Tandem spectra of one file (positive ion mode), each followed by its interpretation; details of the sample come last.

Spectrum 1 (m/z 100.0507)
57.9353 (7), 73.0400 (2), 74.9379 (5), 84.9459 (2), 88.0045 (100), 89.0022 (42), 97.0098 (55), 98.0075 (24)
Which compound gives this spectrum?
Composition C3H6N3O+; not identified further. This scan alone may not settle the call. Some main peaks are unassigned, so the spectrum may be mixed. It comes off at 34 s.

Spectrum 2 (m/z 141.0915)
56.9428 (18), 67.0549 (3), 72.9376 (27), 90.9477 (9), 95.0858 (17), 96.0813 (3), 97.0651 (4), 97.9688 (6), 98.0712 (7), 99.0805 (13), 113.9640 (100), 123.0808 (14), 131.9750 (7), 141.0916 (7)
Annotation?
Likely formula C8H12O2 ([M+H]+, ion C8H13O2+). Some main peaks are unassigned, so the spectrum may be mixed. It comes off at 52 s.

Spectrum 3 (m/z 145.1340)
71.0859 (5, C5H11+ loss of C2H6N2O), 81.0702 (3), 84.9599 (9), 85.0651 (2), 85.9633 (3), 86.0600 (3), 88.1123 (100, C5H14N+ loss of C2H3NO), 100.1124 (12, C6H14N+ loss of CH3NO), 103.9562 (2), 121.9664 (6), 126.0552 (9), 126.0918 (2), 128.0198 (3), 145.1340 (28, precursor)
Annotation?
Likely formula C7H16N2O ([M+H]+, ion C7H17N2O+). Likely class: Carboxylic acids and derivatives. This scan alone may not settle the call. Estimated probability 0.92. It comes off at 54 s.

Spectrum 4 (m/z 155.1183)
58.0657 (100, C3H8N+ loss of C5H7NO), 67.0547 (3), 71.0497 (3), 95.0494 (4), 95.0857 (13, C7H11+ loss of CH4N2O), 97.0649 (8, C6H9O+ loss of C2H6N2), 109.0650 (4), 109.1014 (4), 128.1075 (18, C7H14NO+ loss of HCN), 137.0969 (3), 155.1185 (4, precursor)
Which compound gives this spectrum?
Likely formula C8H14N2O ([M+H]+, ion C8H15N2O+). Estimated probability 0.77. It comes off at 120 s.

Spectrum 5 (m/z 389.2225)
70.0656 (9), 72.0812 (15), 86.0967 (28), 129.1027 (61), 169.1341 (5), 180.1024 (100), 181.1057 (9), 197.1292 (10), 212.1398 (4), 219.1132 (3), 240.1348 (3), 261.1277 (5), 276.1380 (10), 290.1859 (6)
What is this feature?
Tentative formulas, best first: C25H29N2O2+ (score 0.68, explains 78%); C17H33N4O4S+ (score 0.13, explains 95%). Top candidate: [M+H]+ of C25H28N2O2. Assuming C25H29N2O2+: peaks explained: 276.1380 C19H18NO+, 261.1277 C19H17O+, 197.1292 C10H17N2O2+, 180.1024 C10H14NO2+, 169.1341 C9H17N2O+, 129.1027 C6H13N2O+, 86.0967 C5H12N+, 72.0812 C4H10N+, 70.0656 C4H8N+. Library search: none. It comes off at 121 s.

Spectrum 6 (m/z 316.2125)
62.0606 (7, C2H8NO+), 81.0702 (4, C6H9+), 86.0965 (2), 102.0916 (100, C5H12NO+), 103.0948 (3), 115.0395 (4), 123.1172 (24, C9H15+), 128.1077 (5, C7H14NO+), 149.0600 (8, C9H9O2+), 150.0635 (5), 316.2124 (19, precursor)
What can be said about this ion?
Likely formula C16H29NO5 ([M+H]+, ion C16H30NO5+). Likely class: Fatty Acyls. Estimated probability 0.90. It comes off at 125 s.
Ranked candidates for C16H29NO5 [M+H]+: COC(=O)CCC(=O)OCCN1C(C)(C)CC(O)CC1(C)C (0.11) | CC1(C)CC(OC(=O)CCCC(=O)O)CC(C)(C)N1CCO (in silico) (0.03) | COC(=O)CCC(=O)OC1CC(C)(C)N(CCO)C(C)(C)C1 (in silico) (0.03) | none of these (0.83)

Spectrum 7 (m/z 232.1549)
97.0650 (99, C6H9O+), 111.0444 (57, C6H7O2+), 111.0807 (100, C7H11O+), 125.0964 (42, C8H13O+), 127.0754 (17, C7H11O2+), 139.0761 (62, C8H11O2+ loss of C3H11NO2), 143.1071 (18, C8H15O2+ loss of C3H7NO2), 153.0915 (71, C9H13O2+ loss of C2H9NO2), 157.0865 (26, C8H13O3+ loss of C3H9NO), 171.1018 (60, C9H15O3+ loss of C2H7NO), 173.0815 (18, C8H13O4+ loss of C3H9N), 181.0866 (60), 199.0976 (83), 217.1071 (26)
Identity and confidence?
Likely formula C11H18O4 ([M+NH4]+, ion C11H22NO4+). Estimated probability 0.90. It comes off at 131 s.

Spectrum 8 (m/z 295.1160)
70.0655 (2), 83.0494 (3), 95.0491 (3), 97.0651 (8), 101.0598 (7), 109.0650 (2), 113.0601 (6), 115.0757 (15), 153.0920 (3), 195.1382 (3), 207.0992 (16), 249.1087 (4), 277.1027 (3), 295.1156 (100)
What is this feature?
Low-mass fragments fit 153.0920 C9H13O2+, 115.0757 C6H11O2+, 113.0601 C6H9O2+, 109.0650 C7H9O+, 101.0598 C5H9O2+, 97.0651 C6H9O+, 95.0491 C6H7O+, 83.0494 C5H7O+, 70.0655 C4H8N+. Commonly read as 70.0655 (proline immonium), though other structures fit. Formula: undetermined. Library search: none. It comes off at 133 s.

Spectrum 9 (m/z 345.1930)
70.0655 (75, C4H8N+), 104.0531 (3), 120.0812 (74, C8H10N+), 127.0870 (100, C6H11N2O+), 128.0900 (4), 129.1028 (10, C6H13N2O+), 169.0860 (5, C9H13O3+), 189.1238 (3), 191.1185 (49, C11H15N2O+), 192.1216 (3), 198.1246 (5, C9H16N3O2+), 208.1080 (7, C10H14N3O2+), 219.1134 (35, C12H15N2O2+), 276.1349 (5, C14H18N3O3+ loss of C4H7N)
Which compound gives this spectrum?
Best ion formula, uncertain: C18H25N4O3+. This ion alone may not settle the call. Estimated probability 0.67. It comes off at 139 s.

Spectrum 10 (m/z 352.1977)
59.0496 (25, C3H7O+), 69.0702 (18, C5H9+), 95.0857 (36, C7H11+), 97.0650 (100, C6H9O+), 99.0445 (28, C5H7O2+), 101.0600 (49, C5H9O2+), 109.0649 (38, C7H9O+), 111.0806 (17, C7H11O+), 113.0600 (45, C6H9O2+), 115.0756 (20, C6H11O2+), 123.0808 (37), 131.0707 (62, C6H11O3+), 169.0865 (15, C9H13O3+), 265.1412 (25)
What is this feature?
Likely formula C15H26O8 ([M+NH4]+, ion C15H30NO8+). Estimated probability 0.90. It comes off at 162 s.

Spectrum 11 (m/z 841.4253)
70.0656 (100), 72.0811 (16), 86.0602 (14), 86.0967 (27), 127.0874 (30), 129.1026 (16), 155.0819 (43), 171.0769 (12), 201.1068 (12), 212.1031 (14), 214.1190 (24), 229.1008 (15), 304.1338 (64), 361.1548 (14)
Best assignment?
Low-mass fragments fit 171.0769 C7H11N2O3+, 155.0819 C7H11N2O2+, 129.1026 C6H13N2O+, 127.0874 C6H11N2O+, 86.0967 C5H12N+, 86.0602 C4H8NO+, 72.0811 C4H10N+, 70.0656 C4H8N+. Commonly read as 86.0967 (leucine or isoleucine immonium), 70.0656 (proline immonium), though other structures fit. Formula: undetermined. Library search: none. It comes off at 165 s.

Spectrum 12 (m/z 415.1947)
97.0649 (18, C6H9O+), 123.0421 (80, C5H8NaO2+), 123.0809 (12), 137.0581 (16, C6H10NaO2+), 179.1054 (12, C9H16NaO2+), 181.0838 (18, C8H14NaO3+), 195.0996 (18, C9H16NaO3+), 197.0800 (14), 207.1000 (12, C10H16NaO3+), 209.0788 (100, C9H14NaO4+), 223.0949 (37, C10H16NaO4+), 255.1205 (77, C11H20NaO5+), 267.1211 (25, C12H20NaO5+), 283.1157 (28, C12H20NaO6+)
What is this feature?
Likely formula C18H32O9 ([M+Na]+, ion C18H32NaO9+). Estimated probability 0.75. It comes off at 184 s.

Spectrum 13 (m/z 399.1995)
97.0650 (73, C6H9O+), 99.0443 (34, C5H7O2+), 101.0599 (26, C5H9O2+), 113.0598 (32, C6H9O2+), 123.0418 (39, C5H8NaO2+), 123.0809 (36), 137.0580 (21, C6H10NaO2+), 181.0844 (34, C8H14NaO3+), 183.0634 (63, C7H12NaO4+), 195.1004 (37, C9H16NaO3+), 207.0998 (51, C10H16NaO3+), 209.0794 (33, C9H14NaO4+), 267.1211 (100, C12H20NaO5+), 399.1972 (41, precursor)
Annotation?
Likely formula C18H32O8 ([M+Na]+, ion C18H32NaO8+). Estimated probability 0.90. It comes off at 187 s.

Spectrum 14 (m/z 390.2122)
97.0650 (36, C6H9O+), 99.0443 (20, C5H7O2+), 101.0601 (24, C5H9O2+), 109.0652 (43, C7H9O+), 111.0441 (17, C6H7O2+), 111.0809 (17, C7H11O+), 113.0599 (20, C6H9O2+), 115.0759 (16, C6H11O2+), 121.1015 (13, C9H13+), 123.0807 (40), 141.0915 (16, C8H13O2+), 149.0238 (19, C8H5O3+), 153.0914 (13, C9H13O2+), 169.0863 (100, C9H13O3+)
What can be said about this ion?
Likely formula C18H28O8 ([M+NH4]+, ion C18H32NO8+). Estimated probability 0.85. It comes off at 191 s.

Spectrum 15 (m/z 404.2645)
95.0856 (21, C7H11+), 97.0650 (100, C6H9O+), 99.0442 (44, C5H7O2+), 101.0601 (42, C5H9O2+), 109.0652 (57, C7H9O+), 111.0807 (37, C7H11O+), 113.0599 (32, C6H9O2+), 115.0760 (38, C6H11O2+), 123.0808 (50), 125.0603 (20, C7H9O2+), 127.0759 (25, C7H11O2+), 137.0967 (21, C9H13O+), 139.0759 (22, C8H11O2+), 169.0864 (63, C9H13O3+)
What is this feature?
Likely formula C20H34O7 ([M+NH4]+, ion C20H38NO7+). Estimated probability 0.75. It comes off at 200 s.

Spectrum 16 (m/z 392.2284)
55.0548 (18, C4H7+), 69.0703 (17, C5H9+), 97.0650 (100, C6H9O+), 99.0443 (47, C5H7O2+), 101.0597 (34, C5H9O2+), 109.0649 (30, C7H9O+), 111.0808 (24, C7H11O+), 113.0600 (56, C6H9O2+), 115.0756 (42, C6H11O2+), 121.1017 (16, C9H13+), 123.0807 (46), 125.0601 (16, C7H9O2+), 139.0755 (18, C8H11O2+), 149.0239 (64, C8H5O3+)
Annotation?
Likely formula C18H30O8 ([M+NH4]+, ion C18H34NO8+). This scan alone may not settle the call. Estimated probability 0.90. It comes off at 206 s.
Ranked candidates for C18H30O8 [M+NH4]+: CC(OCC1CO1)C(OCC1CO1)C(OCC1CO1)C(C)OCC1CO1 (0.07) | C(OCC(COCC1CO1)C(COCC1CO1)COCC1CO1)C1CO1 (0.04) | none of these (0.89)

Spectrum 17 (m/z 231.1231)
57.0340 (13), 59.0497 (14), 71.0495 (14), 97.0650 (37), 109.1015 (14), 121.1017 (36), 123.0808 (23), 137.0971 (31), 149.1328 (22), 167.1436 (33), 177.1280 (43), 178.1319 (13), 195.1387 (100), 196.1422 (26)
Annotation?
Composition C11H19O5+; not identified further. This ion alone may not settle the call. It comes off at 225 s.

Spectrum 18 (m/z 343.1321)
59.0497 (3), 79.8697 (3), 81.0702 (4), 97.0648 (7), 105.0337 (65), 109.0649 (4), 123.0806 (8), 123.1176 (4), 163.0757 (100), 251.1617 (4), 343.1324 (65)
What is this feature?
Low-mass fragments fit 97.0648 C6H9O+. Tentative formulas, best first: C18H20ClN4O+ (score 0.41, explains 89%); C23H19O3+ (score 0.16, explains 89%); C15H23N2O5S+ (score 0.14, explains 95%). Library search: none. It comes off at 314 s.

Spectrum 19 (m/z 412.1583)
97.0654 (2), 123.0805 (3), 320.1657 (5, C21H22NO2+ loss of C2H4O2S), 325.1134 (25, C19H19NO2S+•), 326.1211 (10, C19H20NO2S+ loss of C4H6O2), 334.1811 (3), 353.1453 (4), 368.1685 (100, C22H26NO2S+ loss of CO2), 369.1703 (14)
Best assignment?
Likely formula C23H25NO4S ([M+H]+, ion C23H26NO4S+). Estimated probability 0.77. It comes off at 323 s.

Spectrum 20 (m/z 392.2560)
57.0705 (71, C4H9+), 97.0648 (20, C6H9O+), 99.0442 (10, C5H7O2+), 101.0598 (7, C5H9O2+), 109.0652 (7, C7H9O+), 113.0600 (8, C6H9O2+), 115.0758 (7, C6H11O2+), 123.0806 (10), 149.0238 (23, C8H5O3+), 207.1134 (24, C11H15N2O2+), 224.1409 (15, C13H20O3+•), 308.1971 (100, C16H26N3O3+ loss of C5H8O), 309.2013 (10), 374.2440 (34, C21H32N3O3+ loss of H2O)
Which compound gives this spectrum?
Likely formula C21H33N3O4 ([M+H]+, ion C21H34N3O4+). Estimated probability 0.77. It comes off at 324 s.
Ranked candidates for C21H33N3O4 [M+H]+: CC(C)(C)C(=O)Nc1cc(NC(=O)C(C)(C)C)c(O)c(NC(=O)C(C)(C)C)c1 (in silico) (0.15) | none of these (0.85)

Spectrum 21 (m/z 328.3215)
57.0705 (5, C4H9+), 58.0657 (14, C3H8N+), 71.0860 (4, C5H11+), 85.1014 (3, C6H13+), 104.0709 (30, C4H10NO2+), 105.0742 (2), 328.3216 (100, precursor)
What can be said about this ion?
Likely carboxymethyl-hexadecyl-dimethylazanium, CCCCCCCCCCCCCCCC[N+](C)(C)CC(=O)[O-] or a close isomer (C20H41NO2, [M+H]+). Likely class: Carboxylic acids and derivatives. Estimated probability 0.81. It comes off at 354 s.
Ranked candidates for C20H41NO2 [M+H]+: carboxymethyl-hexadecyl-dimethylazanium, CCCCCCCCCCCCCCCC[N+](C)(C)CC(=O)[O-] (0.81) | none of these (0.19)

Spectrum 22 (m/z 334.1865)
69.0703 (19, C5H9+), 95.0858 (25, C7H11+), 97.0650 (100, C6H9O+), 99.0444 (33, C5H7O2+), 101.0601 (39, C5H9O2+), 109.0653 (30, C7H9O+), 111.0810 (23, C7H11O+), 113.0599 (49, C6H9O2+), 115.0757 (59, C6H11O2+), 123.0807 (24), 131.0712 (19, C6H11O3+), 149.0603 (43, C9H9O2+), 150.0637 (27), 169.0863 (36, C9H13O3+)
Annotation?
Likely formula C15H24O7 ([M+NH4]+, ion C15H28NO7+). Estimated probability 0.90. It comes off at 358 s.

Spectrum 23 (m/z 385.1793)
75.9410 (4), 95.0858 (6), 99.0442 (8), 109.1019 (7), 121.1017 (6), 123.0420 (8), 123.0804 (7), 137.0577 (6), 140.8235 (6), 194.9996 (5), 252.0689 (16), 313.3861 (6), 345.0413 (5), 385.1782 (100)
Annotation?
Low-mass fragments fit 121.1017 C9H13+, 109.1019 C8H13+, 99.0442 C5H7O2+, 95.0858 C7H11+. Formula: undetermined. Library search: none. It comes off at 387 s.

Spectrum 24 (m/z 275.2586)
57.0705 (76, C4H9+), 59.0498 (13, C3H7O+), 71.0859 (60, C5H11+), 85.1015 (35, C6H13+), 89.0599 (100), 97.0650 (11, C6H9O+), 101.0600 (10, C5H9O2+), 106.0864 (8), 107.0705 (46, C4H11O3+), 123.0810 (12), 198.8948 (9), 256.2657 (9)
Annotation?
Tentatively 2-(2-dodecoxyethoxy)ethanol, CCCCCCCCCCCCOCCOCCO or a related isomer (C16H34O3, [M+H]+). Likely class: Organooxygen compounds. Estimated probability 0.68. It comes off at 391 s.
Ranked candidates for C16H34O3 [M+H]+: 2-(2-dodecoxyethoxy)ethanol, CCCCCCCCCCCCOCCOCCO (0.68) | 3-dodecoxy-2-methoxypropan-1-ol, CCCCCCCCCCCCOCC(CO)OC (0.03) | none of these (0.29)

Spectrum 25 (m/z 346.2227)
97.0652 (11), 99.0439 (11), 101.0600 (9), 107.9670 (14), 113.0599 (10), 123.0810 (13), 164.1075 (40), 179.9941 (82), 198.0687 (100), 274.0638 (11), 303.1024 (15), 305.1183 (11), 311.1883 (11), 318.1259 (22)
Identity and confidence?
Best ion formula, uncertain: C17H32NO6+. This scan alone may not settle the call. It comes off at 402 s.

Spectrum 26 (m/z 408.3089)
81.0189 (100, CH5O4+), 89.0600 (54), 94.0264 (27, C3H5NNaO+), 97.0651 (16, C6H9O+), 99.0443 (14, C5H7O2+), 107.9671 (15), 133.0865 (42), 150.0892 (12, C7H13NNaO+), 164.1053 (10, C8H15NNaO+), 178.1208 (17, C9H17NNaO+), 192.1363 (11, C10H19NNaO+), 195.1231 (24), 250.1781 (53, C13H25NNaO2+), 266.1723 (14, C13H25NNaO3+)
What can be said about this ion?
Best ion formula, uncertain: C22H43NNaO4+. Estimated probability 0.67. It comes off at 444 s.

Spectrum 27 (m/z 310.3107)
69.0703 (4, C5H9+), 72.0448 (44, C3H6NO+), 81.0701 (4, C6H9+), 83.0859 (6, C6H11+), 97.1016 (4, C7H13+), 111.1189 (3), 114.0915 (12, C6H12NO+), 123.0424 (4), 128.1075 (14, C7H14NO+), 142.1229 (11, C8H16NO+), 156.1385 (7, C9H18NO+), 184.1702 (4, C11H22NO+), 254.2489 (4, C16H32NO+ loss of C4H8), 310.3108 (100, precursor)
What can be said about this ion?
Probably FA 18:1 amide of dimethylamine, C20H39NO, as [M+H]+. Estimated probability 0.75. It comes off at 462 s.

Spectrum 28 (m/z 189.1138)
67.0296 (36, C3H3N2+), 80.0497 (23, C5H6N+), 107.0607 (25, C6H7N2+ loss of C4H6N2), 108.0559 (8, C5H6N3+ loss of C5H7N), 122.0716 (8, C6H8N3+ loss of C4H5N), 124.0872 (7, C6H10N3+ loss of C4H3N), 132.9876 (7), 148.0873 (40, C8H10N3+ loss of C2H3N), 148.9953 (11), 149.0827 (100, C7H9N4+ loss of C3H4), 150.0901 (8), 163.0982 (10, C8H11N4+ loss of C2H2), 173.0826 (15, C9H9N4+ loss of CH4), 189.1139 (16, precursor)
Best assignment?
Composition C10H13N4+; not identified further. This scan alone may not settle the call. Estimated probability 0.95. It comes off at 550 s.

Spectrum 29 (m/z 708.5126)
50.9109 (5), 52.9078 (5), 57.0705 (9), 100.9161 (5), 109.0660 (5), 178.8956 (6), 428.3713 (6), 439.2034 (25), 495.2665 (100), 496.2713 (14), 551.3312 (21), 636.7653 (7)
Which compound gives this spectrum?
Low-mass fragments fit 57.0705 C4H9+. Tentative formulas, best first: C44H71NO4P+ (score 0.12, explains 58%). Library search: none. It comes off at 572 s.

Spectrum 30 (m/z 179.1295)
56.0137 (5), 95.0605 (18, C5H7N2+ loss of C4H8N2), 96.0559 (4, C4H6N3+ loss of C5H9N), 97.0397 (7), 110.0717 (6, C5H8N3+ loss of C4H7N), 120.0560 (5, C6H6N3+ loss of C3H9N), 122.0716 (5, C6H8N3+ loss of C3H7N), 136.0873 (8, C7H10N3+ loss of C2H5N), 137.0826 (100, C6H9N4+ loss of C3H6), 138.0666 (5), 138.0864 (4), 138.1029 (5, C7H12N3+ loss of C2H3N), 161.0824 (9), 179.1294 (12, precursor)
Annotation?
Likely formula C9H14N4 ([M+H]+, ion C9H15N4+). Estimated probability 0.70. It comes off at 607 s.

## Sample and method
Organism: Homo sapiens
MS platform: Q Exactive
Sample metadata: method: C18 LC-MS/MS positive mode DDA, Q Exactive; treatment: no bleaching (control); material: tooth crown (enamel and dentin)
Title: phase 3 300 human teeth samples
